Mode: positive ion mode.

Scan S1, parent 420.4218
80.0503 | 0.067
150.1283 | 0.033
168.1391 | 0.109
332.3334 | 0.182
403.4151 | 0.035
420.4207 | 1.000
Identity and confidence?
Formula candidates: C28H54NO+ (87% of fragment height). If right, neutral C28H53NO, [M+H]+. If C28H54NO+: fragment formulas: 332.3334 C23H42N+, 168.1391 C10H18NO+, 150.1283 C10H16N+, 80.0503 C5H6N+. Elutes at 668 s.

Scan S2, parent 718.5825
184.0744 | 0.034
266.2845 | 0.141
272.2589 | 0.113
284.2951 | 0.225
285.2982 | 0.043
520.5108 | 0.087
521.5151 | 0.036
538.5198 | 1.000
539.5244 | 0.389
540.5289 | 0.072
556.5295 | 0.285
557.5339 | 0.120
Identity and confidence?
Probably HexCer 34:0;O3, C40H79NO9, as [M+H]+. Estimated probability 0.77. Elutes at 631 s.
Assigned peaks: 266.2845: C18H36N+; 272.2589: C16H34NO2+; 284.2951: C18H38NO+; 520.5108: C34H66NO2+; 538.5198: C34H68NO3+

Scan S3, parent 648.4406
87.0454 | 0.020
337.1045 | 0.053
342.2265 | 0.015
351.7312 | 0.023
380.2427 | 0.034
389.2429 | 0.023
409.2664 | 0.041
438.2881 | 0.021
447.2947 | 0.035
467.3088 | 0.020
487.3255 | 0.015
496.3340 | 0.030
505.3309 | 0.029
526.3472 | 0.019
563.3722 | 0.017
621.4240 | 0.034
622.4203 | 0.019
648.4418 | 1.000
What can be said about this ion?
Best ion formula, uncertain: C39H63NNaO3S+. This scan alone may not settle the call. Elutes at 688 s.

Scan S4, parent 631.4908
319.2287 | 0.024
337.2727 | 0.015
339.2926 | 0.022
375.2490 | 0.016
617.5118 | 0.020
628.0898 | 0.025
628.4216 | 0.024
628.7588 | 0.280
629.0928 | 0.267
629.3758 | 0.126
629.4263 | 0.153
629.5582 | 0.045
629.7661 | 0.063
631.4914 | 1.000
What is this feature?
Best ion formula, uncertain: C37H68NaO6+. Elutes at 667 s.

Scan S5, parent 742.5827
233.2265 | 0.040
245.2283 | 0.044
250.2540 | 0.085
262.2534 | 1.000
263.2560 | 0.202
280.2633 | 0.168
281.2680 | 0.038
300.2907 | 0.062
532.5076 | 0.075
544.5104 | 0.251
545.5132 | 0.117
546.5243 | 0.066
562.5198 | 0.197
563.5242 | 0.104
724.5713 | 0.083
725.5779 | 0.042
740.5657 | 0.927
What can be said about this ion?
C42H80NO9+; most likely C42H79NO9 as [M+H]+. No structure assigned. Elutes at 630 s.

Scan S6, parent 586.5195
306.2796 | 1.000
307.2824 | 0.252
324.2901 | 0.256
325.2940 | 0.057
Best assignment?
C38H68NO3+; most likely C38H67NO3 as [M+H]+. No structure assigned. Likely class: Fatty Acyls. Estimated probability 0.89. Elutes at 683 s.
Assigned peaks: 306.2796: C20H36NO+; 324.2901: C20H38NO2+
Structure candidates for C38H67NO3 [M+H]+, most likely first: 17% CCCCCC=CCC=CCCCCCCCC(=O)NCCOC(=O)CCCCCCCC=CCC=CCCCCC (in silico); 14% CCCCCC=CCC=CCCCCCCCC(=O)N(CCO)C(=O)CCCCCCCC=CCC=CCCCCC; 69% something else

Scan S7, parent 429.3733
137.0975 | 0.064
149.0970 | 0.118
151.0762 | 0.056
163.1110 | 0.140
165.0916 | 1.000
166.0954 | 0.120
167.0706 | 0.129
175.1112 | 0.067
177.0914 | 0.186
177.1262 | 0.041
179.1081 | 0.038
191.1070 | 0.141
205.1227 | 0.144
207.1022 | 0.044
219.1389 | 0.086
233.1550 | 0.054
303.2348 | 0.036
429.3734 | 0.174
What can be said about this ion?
Best ion formula, uncertain: C29H49O2+. Estimated probability 0.58. Elutes at 640 s.
Assigned peaks: 137.0975: C9H13O+; 149.0970: C10H13O+; 151.0762: C9H11O2+; 165.0916: C10H13O2+; 177.0914: C11H13O2+; 191.1070: C12H15O2+; 205.1227: C13H17O2+; 219.1389: C14H19O2+; 233.1550: C15H21O2+; 429.3734: precursor
Structure candidates, most likely first: 30% Cc1c(C)c2c(c(C)c1O)C=CC(C)(CCCC(C)CCCC(C)CCCC(C)C)O2 as [M+H]+; 7% Tocopherylquinone, CC1=C(C)C(=O)C(CCC(C)(O)CCCC(C)CCCC(C)CCCC(C)C)=C(C)C1=O as [M+H-H2O]+; 63% something else

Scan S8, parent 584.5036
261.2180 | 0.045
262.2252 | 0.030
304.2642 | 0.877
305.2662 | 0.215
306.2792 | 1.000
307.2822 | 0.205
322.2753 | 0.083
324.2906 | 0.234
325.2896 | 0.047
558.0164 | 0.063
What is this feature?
C38H66NO3+; most likely C38H65NO3 as [M+H]+. No structure assigned. Likely class: Fatty Acyls. Estimated probability 0.84. Elutes at 661 s.
Assigned peaks: 304.2642: C20H34NO+; 306.2792: C20H36NO+; 322.2753: C20H36NO2+; 324.2906: C20H38NO2+; 325.2896: C24H37+
Structure candidates for C38H65NO3 [M+H]+, most likely first: 11% CCC=CCC=CCC=CCCCCCCCC(=O)NCCOC(=O)CCCCCCCC=CCC=CCCCCC (in silico); 89% something else

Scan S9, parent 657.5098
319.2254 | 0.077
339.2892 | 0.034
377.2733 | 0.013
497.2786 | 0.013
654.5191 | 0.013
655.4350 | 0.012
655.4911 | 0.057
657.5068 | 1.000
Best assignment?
C39H70NaO6+; most likely C39H70O6 as [M+Na]+. No structure assigned. This scan alone may not settle the call. Estimated probability 0.71. Elutes at 667 s.
Assigned peaks: 319.2254: C18H32NaO3+; 339.2892: C19H40NaO3+; 657.5068: precursor

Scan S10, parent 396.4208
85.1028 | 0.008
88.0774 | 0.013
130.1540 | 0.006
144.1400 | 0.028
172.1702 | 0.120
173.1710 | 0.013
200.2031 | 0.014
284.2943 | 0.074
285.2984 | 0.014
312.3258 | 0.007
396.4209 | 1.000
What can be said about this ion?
Composition C26H54NO+; not identified further. This scan alone may not settle the call. Elutes at 652 s.

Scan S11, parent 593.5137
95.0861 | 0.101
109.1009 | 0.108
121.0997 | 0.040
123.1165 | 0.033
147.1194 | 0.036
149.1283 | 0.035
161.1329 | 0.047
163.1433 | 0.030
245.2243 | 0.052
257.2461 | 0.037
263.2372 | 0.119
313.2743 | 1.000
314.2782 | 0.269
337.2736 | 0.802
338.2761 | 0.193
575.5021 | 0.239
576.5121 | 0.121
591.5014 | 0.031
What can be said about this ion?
Best ion formula, uncertain: C37H69O5+. Elutes at 670 s.

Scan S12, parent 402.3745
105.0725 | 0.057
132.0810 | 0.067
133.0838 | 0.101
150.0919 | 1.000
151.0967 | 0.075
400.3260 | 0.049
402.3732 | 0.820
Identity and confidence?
C27H48NO+; most likely C27H47NO as [M+H]+. No structure assigned. Estimated probability 0.78. Elutes at 632 s.
Assigned peaks: 132.0810: C9H10N+; 150.0919: C9H12NO+; 402.3732: precursor
Structure candidates for C27H47NO [M+H]+, most likely first: 18% N-octadecyl-3-phenylpropanamide, CCCCCCCCCCCCCCCCCCNC(=O)CCc1ccccc1; 11% CCCCCCCCCCCCCCCCCCNC(=O)c1ccc(CC)cc1 (in silico); 71% something else

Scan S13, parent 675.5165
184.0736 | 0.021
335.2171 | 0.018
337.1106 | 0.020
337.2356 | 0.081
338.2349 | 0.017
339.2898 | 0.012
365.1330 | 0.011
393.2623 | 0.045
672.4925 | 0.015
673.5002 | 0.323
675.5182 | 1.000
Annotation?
Best ion formula, uncertain: C39H72NaO7+. This scan alone may not settle the call. Elutes at 624 s.

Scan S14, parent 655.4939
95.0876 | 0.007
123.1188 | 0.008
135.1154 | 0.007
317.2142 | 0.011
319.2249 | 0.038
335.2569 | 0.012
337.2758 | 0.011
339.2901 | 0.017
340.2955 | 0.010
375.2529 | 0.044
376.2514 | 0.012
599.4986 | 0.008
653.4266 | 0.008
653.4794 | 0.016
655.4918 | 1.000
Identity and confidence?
Best ion formula, uncertain: C39H68NaO6+. Elutes at 648 s.
Assigned peaks: 319.2249: C18H32NaO3+; 335.2569: C19H36NaO3+; 337.2758: C21H37O3+; 339.2901: C21H39O3+; 375.2529: C21H36NaO4+; 655.4918: precursor

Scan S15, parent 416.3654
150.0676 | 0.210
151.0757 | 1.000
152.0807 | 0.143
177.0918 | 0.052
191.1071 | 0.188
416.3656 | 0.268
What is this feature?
Formula candidates: C24H51NO2P+ (72% of fragment height). Elutes at 652 s.

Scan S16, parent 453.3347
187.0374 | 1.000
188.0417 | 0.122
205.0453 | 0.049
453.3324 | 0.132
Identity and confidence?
Best ion formula, uncertain: C28H46NaO3+. Estimated probability 0.58. Elutes at 642 s.
Assigned peaks: 187.0374: C9H8NaO3+; 453.3324: precursor
Structure candidates for C28H46O3 [M+Na]+, most likely first: 11% Cc1c(O)cc2c(c1C=O)OC(C)(CCCC(C)CCCC(C)CCCC(C)C)CC2; 10% Cc1cc(O)c(C=O)c2c1OC(C)(CCCC(C)CCCC(C)CCCC(C)C)CC2; 6% CC(=O)c1c(O)ccc2c1OC(C)(CCCC(C)CCCC(C)CCCC(C)C)CC2; 4% CC(=O)c1cc2c(cc1O)OC(C)(CCCC(C)CCCC(C)CCCC(C)C)CC2; 69% something else

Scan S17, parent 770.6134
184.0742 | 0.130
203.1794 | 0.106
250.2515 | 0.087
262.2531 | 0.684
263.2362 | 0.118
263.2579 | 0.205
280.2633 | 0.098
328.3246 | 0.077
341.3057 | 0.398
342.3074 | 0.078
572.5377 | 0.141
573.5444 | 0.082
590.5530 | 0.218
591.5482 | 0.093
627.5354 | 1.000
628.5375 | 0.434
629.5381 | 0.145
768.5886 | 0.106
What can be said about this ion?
C44H84NO9+; most likely C44H83NO9 as [M+H]+. No structure assigned. Likely class: Sphingolipids. Estimated probability 0.95. Elutes at 664 s.
Assigned peaks: 184.0742: C9H12O4+•; 203.1794: C15H23+; 262.2531: C18H32N+; 341.3057: C21H41O3+; 590.5530: C38H72NO3+; 627.5354: C41H71O4+

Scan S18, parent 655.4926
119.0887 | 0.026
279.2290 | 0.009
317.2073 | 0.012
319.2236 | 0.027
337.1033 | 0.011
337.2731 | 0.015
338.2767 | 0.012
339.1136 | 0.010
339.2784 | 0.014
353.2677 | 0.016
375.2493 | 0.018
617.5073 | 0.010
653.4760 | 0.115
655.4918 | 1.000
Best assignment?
Best ion formula, uncertain: C39H68NaO6+. This scan alone may not settle the call. Elutes at 626 s.

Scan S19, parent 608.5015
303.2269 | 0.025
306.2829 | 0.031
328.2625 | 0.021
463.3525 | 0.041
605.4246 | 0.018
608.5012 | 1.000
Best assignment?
Composition C38H67NNaO3+; not identified further. Another ion of the same compound would help confirm this. Elutes at 685 s.

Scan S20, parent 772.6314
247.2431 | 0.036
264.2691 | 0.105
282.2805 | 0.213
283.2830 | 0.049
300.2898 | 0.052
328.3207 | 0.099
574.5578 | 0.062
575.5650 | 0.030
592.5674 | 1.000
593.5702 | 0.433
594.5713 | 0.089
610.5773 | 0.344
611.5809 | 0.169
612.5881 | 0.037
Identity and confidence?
C44H86NO9+; most likely C44H85NO9 as [M+H]+. No structure assigned. Likely class: Sphingolipids. Estimated probability 0.99. Elutes at 675 s.
Assigned peaks: 264.2691: C18H34N+; 282.2805: C18H36NO+; 300.2898: C18H38NO2+; 574.5578: C38H72NO2+; 592.5674: C38H74NO3+; 610.5773: C38H76NO4+

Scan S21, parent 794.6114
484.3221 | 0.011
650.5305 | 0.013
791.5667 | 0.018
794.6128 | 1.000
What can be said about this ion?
Composition C44H85NNaO9+; not identified further. Another ion of the same compound would help confirm this. Elutes at 677 s.

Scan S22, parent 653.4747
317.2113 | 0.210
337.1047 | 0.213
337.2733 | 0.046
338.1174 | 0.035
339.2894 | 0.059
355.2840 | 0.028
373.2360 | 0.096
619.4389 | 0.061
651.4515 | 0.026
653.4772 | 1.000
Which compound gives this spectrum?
Best ion formula, uncertain: C39H66NaO6+. Estimated probability 0.57. Elutes at 634 s.
Assigned peaks: 317.2113: C20H29O3+; 337.2733: C19H38NaO3+; 355.2840: C19H40NaO4+; 373.2360: C21H34NaO4+; 653.4772: precursor

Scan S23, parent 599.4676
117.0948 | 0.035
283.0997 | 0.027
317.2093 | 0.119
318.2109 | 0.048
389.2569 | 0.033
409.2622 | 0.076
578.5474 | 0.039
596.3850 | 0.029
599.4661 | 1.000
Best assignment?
Best ion formula, uncertain: C36H64NaO5+. This scan alone may not settle the call. Elutes at 657 s.

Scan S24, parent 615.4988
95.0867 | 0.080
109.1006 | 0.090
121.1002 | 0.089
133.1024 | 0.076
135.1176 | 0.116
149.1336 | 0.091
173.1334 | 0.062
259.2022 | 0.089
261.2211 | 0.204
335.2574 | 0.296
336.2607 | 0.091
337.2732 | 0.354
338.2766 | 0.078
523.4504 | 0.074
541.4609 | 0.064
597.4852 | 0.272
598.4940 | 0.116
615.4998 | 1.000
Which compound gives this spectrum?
Composition C39H67O5+; not identified further. This scan alone may not settle the call. Elutes at 629 s.

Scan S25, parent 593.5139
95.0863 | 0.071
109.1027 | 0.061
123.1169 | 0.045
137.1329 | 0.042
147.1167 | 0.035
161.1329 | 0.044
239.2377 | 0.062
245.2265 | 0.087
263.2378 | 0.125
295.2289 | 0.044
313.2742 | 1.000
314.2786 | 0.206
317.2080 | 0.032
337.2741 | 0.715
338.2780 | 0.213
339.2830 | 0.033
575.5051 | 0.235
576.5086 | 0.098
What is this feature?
Best ion formula, uncertain: C37H69O5+. Elutes at 635 s.
Assigned peaks: 95.0863: C7H11+; 123.1169: C9H15+; 137.1329: C10H17+; 161.1329: C12H17+; 239.2377: C16H31O+; 245.2265: C18H29+; 263.2378: C18H31O+; 295.2289: C18H31O3+; 313.2742: C19H37O3+; 337.2741: C21H37O3+; 575.5051: C37H67O4+

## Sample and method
Source given for the study: food metagenome
MS platform: maXis
Method: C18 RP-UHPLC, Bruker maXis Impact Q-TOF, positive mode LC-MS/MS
Extract: ethanol
Material: food and beverage
Study: Global Foodomics dataset 3500
Keywords: food
